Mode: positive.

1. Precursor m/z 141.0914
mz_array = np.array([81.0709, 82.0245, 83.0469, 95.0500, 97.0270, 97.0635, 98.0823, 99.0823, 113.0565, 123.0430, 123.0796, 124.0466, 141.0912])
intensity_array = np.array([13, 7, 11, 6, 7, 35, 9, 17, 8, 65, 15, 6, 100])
Likely formula C8H12O2 ([M+H]+, ion C8H13O2+). tR 50 s.

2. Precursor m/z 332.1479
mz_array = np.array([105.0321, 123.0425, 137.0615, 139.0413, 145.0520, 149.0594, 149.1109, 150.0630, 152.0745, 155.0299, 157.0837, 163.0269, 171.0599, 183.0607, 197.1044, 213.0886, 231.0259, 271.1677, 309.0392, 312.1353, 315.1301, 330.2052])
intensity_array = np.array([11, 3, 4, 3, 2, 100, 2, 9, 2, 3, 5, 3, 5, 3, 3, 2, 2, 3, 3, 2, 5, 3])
Likely Diethylene glycol dibenzoate, O=C(OCCOCCOC(=O)c1ccccc1)c1ccccc1 (C18H18O5, [M+NH4]+). This scan alone may not settle the call. (p = 0.73). tR 51 s.
Assigned peaks: 149.0594 = C9H9O2+ (*CCOC(=O)c1ccccc1)
Ranked candidates for C18H18O5 [M+NH4]+: Diethylene glycol dibenzoate, O=C(OCCOCCOC(=O)c1ccccc1)c1ccccc1: 73% | something else: 27%

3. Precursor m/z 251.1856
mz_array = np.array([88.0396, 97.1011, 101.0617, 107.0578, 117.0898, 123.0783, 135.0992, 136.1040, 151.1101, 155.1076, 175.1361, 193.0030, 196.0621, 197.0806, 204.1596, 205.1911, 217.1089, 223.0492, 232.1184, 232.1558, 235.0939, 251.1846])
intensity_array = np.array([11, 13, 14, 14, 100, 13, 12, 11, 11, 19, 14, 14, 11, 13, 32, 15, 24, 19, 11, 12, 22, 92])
Formula: undetermined. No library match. tR 53 s.

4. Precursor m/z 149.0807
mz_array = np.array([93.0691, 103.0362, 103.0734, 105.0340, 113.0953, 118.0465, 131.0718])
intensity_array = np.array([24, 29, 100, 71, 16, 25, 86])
Ion formula probably C6H13O4+. This scan alone may not settle the call. tR 54 s.

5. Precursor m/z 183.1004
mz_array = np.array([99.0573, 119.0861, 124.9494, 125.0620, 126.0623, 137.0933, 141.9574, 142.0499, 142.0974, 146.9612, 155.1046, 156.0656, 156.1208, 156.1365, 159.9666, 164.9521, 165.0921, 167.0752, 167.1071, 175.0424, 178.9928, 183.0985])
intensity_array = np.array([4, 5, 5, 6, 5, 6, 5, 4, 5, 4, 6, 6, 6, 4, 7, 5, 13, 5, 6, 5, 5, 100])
Precursor loses CO to 155.1046. By mass alone: 119.0861 C9H11+. Formula: undetermined. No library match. tR 57 s.

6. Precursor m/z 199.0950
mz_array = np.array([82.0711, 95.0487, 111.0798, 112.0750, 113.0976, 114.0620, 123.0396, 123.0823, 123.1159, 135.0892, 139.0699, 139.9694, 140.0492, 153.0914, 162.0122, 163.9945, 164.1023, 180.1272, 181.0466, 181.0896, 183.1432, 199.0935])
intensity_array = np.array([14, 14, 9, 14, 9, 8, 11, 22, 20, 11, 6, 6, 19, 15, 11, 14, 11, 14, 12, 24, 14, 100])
Ion formula probably C8H16NaO4+. This ion alone may not settle the call. tR 60 s.

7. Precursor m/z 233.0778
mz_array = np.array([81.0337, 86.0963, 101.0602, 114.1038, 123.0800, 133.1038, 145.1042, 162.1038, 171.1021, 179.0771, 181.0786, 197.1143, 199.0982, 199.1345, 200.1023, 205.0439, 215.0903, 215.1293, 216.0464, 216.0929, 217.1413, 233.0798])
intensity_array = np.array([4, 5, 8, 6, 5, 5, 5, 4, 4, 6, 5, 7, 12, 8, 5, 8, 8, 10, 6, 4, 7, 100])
By mass alone: 101.0602 C5H9O2+, 86.0963 C5H12N+. Formula: undetermined. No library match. tR 64 s.

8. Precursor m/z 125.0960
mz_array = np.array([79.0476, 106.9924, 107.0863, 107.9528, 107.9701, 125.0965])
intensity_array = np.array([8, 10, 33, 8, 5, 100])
Likely formula C8H12O ([M+H]+, ion C8H13O+). (p = 0.89). tR 64 s.
Assigned peaks: 107.0863 = C8H11+ | 125.0965 = C8H13O+ precursor

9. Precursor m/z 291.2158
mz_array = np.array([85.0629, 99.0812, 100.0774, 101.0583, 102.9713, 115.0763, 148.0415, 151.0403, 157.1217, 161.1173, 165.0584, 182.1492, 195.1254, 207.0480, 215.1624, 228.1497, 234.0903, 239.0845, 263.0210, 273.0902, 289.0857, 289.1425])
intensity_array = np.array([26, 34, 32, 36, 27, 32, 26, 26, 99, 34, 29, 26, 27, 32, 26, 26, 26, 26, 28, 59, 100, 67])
By mass alone: 115.0763 C6H11O2+, 99.0812 C6H11O+. Formula: undetermined. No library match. tR 67 s.

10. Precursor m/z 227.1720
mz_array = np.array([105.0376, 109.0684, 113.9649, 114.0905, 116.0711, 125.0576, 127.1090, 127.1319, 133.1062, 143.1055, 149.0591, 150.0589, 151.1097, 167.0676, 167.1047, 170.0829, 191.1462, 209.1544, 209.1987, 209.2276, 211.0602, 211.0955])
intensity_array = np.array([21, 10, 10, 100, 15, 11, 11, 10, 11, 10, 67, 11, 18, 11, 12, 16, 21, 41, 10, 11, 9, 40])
Possibly a dimer of the ion at 114.0905. Formula: undetermined. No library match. tR 69 s.

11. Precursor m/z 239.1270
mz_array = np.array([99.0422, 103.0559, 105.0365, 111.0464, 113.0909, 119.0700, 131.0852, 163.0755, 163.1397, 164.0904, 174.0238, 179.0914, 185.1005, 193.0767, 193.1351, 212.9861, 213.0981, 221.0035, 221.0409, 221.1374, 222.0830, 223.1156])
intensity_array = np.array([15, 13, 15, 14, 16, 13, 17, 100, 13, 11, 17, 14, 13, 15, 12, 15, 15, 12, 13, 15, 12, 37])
Likely formula C13H18O4 ([M+H]+, ion C13H19O4+). Much of the strong signal is not assigned to this ion. tR 71 s.

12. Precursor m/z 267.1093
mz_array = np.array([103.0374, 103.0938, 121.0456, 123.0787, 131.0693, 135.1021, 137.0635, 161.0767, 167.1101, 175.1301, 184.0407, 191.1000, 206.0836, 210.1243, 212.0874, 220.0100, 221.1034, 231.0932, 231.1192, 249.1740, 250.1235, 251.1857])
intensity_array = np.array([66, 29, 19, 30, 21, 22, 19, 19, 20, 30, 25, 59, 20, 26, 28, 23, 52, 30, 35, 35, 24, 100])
Precursor loses CH2O2 to 221.1034. By mass alone: 135.1021 C6H15O3+. Formula: undetermined. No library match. tR 73 s.

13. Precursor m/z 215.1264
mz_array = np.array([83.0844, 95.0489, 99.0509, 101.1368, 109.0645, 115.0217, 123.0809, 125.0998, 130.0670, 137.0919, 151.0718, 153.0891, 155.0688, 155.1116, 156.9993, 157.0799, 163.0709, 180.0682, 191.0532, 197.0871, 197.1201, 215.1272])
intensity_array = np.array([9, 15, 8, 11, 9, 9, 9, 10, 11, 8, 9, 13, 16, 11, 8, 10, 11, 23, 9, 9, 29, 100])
Precursor loses C5H8O4 to 83.0844. By mass alone: 123.0809 C8H11O+, 83.0844 C6H11+. Formula: undetermined. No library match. tR 74 s.

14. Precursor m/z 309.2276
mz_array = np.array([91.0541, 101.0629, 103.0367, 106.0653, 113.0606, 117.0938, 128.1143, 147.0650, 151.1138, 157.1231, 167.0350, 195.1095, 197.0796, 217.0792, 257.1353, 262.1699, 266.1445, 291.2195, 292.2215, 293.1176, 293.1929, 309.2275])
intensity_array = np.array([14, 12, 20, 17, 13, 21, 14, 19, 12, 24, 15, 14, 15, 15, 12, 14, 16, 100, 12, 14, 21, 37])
Ion formula probably C15H33O6+. The call may need more than this one scan. Much of the strong signal is not assigned to this ion. tR 76 s.

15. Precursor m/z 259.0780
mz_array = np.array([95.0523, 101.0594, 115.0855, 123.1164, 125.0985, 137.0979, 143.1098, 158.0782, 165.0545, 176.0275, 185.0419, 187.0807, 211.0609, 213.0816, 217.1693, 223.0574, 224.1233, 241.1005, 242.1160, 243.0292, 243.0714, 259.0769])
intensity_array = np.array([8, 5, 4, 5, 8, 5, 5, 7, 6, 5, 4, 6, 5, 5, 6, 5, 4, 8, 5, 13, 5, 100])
Precursor loses 2 H2O to 223.0574. Formula: undetermined. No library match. tR 76 s.

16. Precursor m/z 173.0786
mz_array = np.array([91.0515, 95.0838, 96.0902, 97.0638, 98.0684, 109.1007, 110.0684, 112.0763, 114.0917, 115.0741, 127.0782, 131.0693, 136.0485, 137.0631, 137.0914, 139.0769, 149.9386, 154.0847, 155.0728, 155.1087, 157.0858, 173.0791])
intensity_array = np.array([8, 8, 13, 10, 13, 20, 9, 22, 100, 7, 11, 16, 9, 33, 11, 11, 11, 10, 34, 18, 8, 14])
Ion formula probably C6H14NaO4+. The call may need more than this one scan. Much of the strong signal is not assigned to this ion. tR 80 s.

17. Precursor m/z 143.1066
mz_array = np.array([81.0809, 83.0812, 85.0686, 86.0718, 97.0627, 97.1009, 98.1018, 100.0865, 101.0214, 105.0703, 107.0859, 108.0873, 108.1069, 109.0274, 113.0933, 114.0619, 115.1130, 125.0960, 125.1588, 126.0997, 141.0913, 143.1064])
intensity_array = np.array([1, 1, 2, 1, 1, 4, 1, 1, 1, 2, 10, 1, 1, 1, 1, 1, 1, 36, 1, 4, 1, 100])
Likely formula C8H14O2 ([M+H]+, ion C8H15O2+). Likely class: Lactones. This scan alone may not settle the call. (p = 0.92). tR 82 s.
Assigned peaks: 97.1009 = C7H13+ | 107.0859 = C8H11+ | 125.0960 = C8H13O+ | 143.1064 = C8H15O2+ precursor
Ranked candidates for C8H14O2 [M+H]+: CCCC1CCCC(=O)O1: 34% | gamma-Octanolactone, CCCCC1CCC(=O)O1: 11% | something else: 55%

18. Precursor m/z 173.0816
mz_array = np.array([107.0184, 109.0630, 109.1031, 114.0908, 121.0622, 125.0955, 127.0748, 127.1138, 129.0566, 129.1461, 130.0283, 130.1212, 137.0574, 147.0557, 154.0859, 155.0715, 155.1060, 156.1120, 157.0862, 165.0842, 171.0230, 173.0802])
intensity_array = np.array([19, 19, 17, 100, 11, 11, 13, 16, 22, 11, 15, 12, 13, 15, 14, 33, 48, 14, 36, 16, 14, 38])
Ion formula probably C8H13O4+. This scan alone may not settle the call. Much of the strong signal is not assigned to this ion. tR 86 s.

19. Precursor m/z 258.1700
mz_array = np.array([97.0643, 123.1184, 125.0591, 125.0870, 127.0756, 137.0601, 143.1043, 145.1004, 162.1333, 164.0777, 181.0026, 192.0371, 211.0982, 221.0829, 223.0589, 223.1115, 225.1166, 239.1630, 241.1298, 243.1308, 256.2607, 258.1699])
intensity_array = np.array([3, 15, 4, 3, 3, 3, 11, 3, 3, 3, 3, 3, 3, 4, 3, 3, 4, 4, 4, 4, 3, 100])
Formula: undetermined. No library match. tR 87 s.

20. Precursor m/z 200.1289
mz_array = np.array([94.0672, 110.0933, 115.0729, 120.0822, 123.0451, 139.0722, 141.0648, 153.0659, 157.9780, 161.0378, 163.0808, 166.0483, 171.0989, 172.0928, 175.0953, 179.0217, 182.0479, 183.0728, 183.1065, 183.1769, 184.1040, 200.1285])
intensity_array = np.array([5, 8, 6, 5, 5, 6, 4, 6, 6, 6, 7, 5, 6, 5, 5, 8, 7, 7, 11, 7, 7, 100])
Ion formula probably C10H18NO3+. This scan alone may not settle the call. tR 87 s.

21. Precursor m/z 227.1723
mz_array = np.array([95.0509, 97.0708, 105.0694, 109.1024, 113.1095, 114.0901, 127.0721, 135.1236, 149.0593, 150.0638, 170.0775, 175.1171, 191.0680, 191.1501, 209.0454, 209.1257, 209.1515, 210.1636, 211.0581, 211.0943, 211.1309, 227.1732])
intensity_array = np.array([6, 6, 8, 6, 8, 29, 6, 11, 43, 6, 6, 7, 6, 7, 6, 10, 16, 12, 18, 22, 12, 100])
Possibly a dimer of the ion at 114.0901. Precursor loses 2 H2O to 191.1501. Formula: undetermined. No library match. tR 90 s.

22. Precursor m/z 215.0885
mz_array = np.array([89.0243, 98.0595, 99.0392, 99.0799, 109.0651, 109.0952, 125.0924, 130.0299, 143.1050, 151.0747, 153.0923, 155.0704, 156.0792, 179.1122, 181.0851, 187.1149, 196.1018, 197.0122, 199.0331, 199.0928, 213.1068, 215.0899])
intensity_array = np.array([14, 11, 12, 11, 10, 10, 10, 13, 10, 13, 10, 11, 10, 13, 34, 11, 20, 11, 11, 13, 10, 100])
Precursor loses HCl to 179.1122. Formula: undetermined. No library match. tR 91 s.

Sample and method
Mass spectrometer: maXis
Run type: blank
Dataset: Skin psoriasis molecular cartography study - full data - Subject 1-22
Tags: Skin, Psoriasis
